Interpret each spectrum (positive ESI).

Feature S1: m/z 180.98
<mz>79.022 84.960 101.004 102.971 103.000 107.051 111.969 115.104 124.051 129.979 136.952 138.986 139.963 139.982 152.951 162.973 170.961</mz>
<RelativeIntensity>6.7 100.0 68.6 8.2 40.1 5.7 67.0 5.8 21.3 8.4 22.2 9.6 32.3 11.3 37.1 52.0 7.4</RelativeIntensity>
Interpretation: Likely inorganic or metal-containing ion. Estimated probability 0.80. Observed at 1.8 min.

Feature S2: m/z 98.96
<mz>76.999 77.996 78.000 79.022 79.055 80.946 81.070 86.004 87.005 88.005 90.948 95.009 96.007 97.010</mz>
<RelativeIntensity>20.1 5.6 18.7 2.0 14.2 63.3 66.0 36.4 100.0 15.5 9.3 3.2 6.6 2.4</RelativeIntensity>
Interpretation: No formula scored well. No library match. Observed at 1.8 min.

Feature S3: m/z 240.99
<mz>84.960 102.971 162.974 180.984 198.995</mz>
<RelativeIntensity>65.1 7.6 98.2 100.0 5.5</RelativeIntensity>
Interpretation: Likely inorganic or metal-containing ion. Estimated probability 0.80. Observed at 1.8 min.

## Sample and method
MS platform: Q Exactive
Study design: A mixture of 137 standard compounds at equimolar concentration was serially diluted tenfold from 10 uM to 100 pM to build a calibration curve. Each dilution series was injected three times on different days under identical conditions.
Sample metadata: method: Q Exactive; material: mixture of 137 standard compounds; run type: standard; dose: 1 uM
Study: 137 Standarts QE No Background
